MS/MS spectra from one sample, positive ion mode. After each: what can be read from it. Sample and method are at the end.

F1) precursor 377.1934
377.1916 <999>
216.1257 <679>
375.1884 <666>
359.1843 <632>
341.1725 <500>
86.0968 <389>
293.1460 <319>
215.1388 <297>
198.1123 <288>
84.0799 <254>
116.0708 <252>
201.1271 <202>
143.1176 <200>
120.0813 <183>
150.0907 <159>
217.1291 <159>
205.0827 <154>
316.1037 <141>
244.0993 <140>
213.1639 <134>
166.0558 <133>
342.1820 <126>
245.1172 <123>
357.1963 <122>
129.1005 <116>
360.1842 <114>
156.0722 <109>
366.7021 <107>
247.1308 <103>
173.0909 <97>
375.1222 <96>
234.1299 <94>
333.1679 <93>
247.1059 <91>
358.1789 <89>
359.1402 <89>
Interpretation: Ion C16H29N2O8+, likely [M+H]+ of C16H28N2O8; structure open. Likely class: Carboxylic acids and derivatives. A better scan would help confirm this. Retention time: 106 s.
Fragment ions: m/z 86.0968 C5H12N+; m/z 116.0708 C5H10NO2+; m/z 120.0813 C8H10N+; m/z 143.1176 C7H15N2O+; m/z 150.0907 C9H12NO+; m/z 198.1123 C10H16NO3+; m/z 201.1271 C14H17O+; m/z 205.0827 C7H13N2O5+; m/z 215.1388 C10H19N2O3+; m/z 216.1257 C13H16N2O+•; m/z 245.1172 C15H17O3+; m/z 333.1679 C14H25N2O7+; m/z 341.1725 C16H25N2O6+

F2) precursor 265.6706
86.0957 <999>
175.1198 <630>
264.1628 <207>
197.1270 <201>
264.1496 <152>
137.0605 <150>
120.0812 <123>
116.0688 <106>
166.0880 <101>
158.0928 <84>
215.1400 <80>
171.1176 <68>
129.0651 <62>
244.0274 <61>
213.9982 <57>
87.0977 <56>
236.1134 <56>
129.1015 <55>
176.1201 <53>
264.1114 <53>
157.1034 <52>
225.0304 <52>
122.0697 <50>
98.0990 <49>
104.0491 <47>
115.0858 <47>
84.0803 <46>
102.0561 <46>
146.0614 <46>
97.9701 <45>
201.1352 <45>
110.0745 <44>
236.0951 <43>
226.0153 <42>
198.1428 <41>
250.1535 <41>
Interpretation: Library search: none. Formula: undetermined. Retention time: 115 s.

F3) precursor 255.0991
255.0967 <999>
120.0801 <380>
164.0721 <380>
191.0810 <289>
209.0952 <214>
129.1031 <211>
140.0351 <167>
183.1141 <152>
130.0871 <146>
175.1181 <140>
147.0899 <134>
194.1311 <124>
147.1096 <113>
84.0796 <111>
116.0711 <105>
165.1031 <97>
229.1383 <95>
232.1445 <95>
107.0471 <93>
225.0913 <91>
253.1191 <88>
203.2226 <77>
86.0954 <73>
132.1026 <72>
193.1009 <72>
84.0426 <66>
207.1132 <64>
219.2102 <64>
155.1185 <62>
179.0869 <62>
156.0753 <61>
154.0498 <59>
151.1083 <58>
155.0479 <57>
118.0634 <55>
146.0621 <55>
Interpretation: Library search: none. Formula: undetermined. Fragments with one fitting formula: 140.0351 C6H6NO3+, 130.0871 C6H12NO2+, 129.1031 C6H13N2O+, 116.0711 C5H10NO2+. Retention time: 118 s.

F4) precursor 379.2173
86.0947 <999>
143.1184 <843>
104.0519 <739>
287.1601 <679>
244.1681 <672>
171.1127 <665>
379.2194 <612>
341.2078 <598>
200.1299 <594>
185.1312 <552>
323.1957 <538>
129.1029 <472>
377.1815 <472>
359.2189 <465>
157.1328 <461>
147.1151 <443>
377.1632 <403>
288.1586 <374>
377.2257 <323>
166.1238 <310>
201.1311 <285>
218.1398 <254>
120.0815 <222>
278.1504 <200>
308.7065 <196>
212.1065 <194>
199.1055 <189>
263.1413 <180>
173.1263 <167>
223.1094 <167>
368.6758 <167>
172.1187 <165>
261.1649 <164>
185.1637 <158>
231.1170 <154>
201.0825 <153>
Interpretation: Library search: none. Formula: undetermined. Fragments with one fitting formula: 166.1238 C10H16NO+, 143.1184 C7H15N2O+, 129.1029 C6H13N2O+, 120.0815 C8H10N+. Often a marker: 120.0815 (phenylalanine immonium); isomers are possible. Retention time: 138 s.

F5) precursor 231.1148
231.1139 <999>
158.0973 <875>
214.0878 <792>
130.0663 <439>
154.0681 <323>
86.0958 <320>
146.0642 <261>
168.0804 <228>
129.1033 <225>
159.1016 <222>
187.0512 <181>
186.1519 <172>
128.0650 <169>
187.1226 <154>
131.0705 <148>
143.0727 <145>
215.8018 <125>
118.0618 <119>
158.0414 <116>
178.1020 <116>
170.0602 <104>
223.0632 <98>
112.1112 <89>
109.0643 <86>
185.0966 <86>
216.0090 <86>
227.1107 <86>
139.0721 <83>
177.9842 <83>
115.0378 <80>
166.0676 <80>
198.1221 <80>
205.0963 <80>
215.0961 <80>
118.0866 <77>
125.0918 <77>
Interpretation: Tentatively Tetrahydroharman-3-carboxylic acid, CC1NC(C(=O)O)Cc2c1[nH]c1ccccc21 (C13H14N2O2, [M+H]+). Likely class: Harmala alkaloids. A better scan would help confirm this. Retention time: 140 s.
Structure candidates for C13H14N2O2 [M+H]+, most likely first: Tetrahydroharman-3-carboxylic acid, CC1NC(C(=O)O)Cc2c1[nH]c1ccccc21 (65%); none of these (35%)
Fragment ions: m/z 109.0643 C7H9O+; m/z 130.0663 C9H8N+; m/z 143.0727 C10H9N+•; m/z 158.0973 C11H12N+; m/z 168.0804 C12H10N+; m/z 170.0602 C11H8NO+; m/z 187.0512 C10H7N2O2+; m/z 187.1226 C12H15N2+; m/z 214.0878 C13H12NO2+; m/z 231.1139 C13H15N2O2+ (precursor)

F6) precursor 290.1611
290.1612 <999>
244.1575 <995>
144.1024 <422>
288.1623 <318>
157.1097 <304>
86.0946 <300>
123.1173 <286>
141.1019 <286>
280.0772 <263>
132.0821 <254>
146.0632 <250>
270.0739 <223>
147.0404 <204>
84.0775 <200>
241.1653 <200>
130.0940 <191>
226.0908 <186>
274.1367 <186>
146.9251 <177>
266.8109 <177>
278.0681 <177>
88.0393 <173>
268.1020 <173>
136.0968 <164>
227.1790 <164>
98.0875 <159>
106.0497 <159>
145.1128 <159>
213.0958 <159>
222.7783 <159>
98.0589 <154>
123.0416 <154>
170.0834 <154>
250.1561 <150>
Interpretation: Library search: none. Formula: undetermined. Mass differences fit C6H10O4 to 144.1024. Fragments with one fitting formula: 144.1024 C7H14NO2+, 136.0968 C5H14NO3+, 123.1173 C9H15+, 106.0497 C3H8NO3+, 88.0393 C3H6NO2+. Retention time: 154 s.

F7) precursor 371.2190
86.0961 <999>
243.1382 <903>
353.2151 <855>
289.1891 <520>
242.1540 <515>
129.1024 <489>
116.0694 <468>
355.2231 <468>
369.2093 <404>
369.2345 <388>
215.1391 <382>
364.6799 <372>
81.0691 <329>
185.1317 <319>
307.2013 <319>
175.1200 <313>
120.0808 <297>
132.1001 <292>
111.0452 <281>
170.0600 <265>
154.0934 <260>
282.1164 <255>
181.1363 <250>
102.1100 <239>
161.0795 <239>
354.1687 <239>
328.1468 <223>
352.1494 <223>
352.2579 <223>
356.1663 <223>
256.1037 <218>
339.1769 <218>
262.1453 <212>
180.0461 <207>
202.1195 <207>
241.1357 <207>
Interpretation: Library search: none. Formula: undetermined. Mass differences fit CH2O2 + H2O to 307.2013. Fragments with one fitting formula: 129.1024 C6H13N2O+, 120.0808 C8H10N+, 86.0961 C5H12N+. Often a marker: 120.0808 (phenylalanine immonium), 86.0961 (leucine or isoleucine immonium); isomers are possible. Retention time: 169 s.

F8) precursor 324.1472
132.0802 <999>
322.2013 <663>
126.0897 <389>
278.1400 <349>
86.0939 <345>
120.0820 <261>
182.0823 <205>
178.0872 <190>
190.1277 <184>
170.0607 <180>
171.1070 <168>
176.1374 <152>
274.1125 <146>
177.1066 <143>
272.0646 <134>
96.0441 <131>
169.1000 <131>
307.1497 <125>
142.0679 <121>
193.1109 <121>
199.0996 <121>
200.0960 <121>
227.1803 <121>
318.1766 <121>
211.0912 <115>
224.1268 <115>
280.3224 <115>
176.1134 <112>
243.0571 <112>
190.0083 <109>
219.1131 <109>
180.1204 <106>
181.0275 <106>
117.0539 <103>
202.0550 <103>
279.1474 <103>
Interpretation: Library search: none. Formula: undetermined. Mass differences fit CH2O2 to 278.1400. Fragments with one fitting formula: 132.0802 C9H10N+. Retention time: 173 s.

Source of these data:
Sample origin: Mus musculus
Acquired on: maXis
Extract: ethanol-water (9:1)
Treatment: normal chow diet
Antibiotics: none
Time: 6 months
Material: feces
Health: no IgA
Method: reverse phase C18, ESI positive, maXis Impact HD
Strain: C57Bl/6
Genotype: Iga knockout
Project: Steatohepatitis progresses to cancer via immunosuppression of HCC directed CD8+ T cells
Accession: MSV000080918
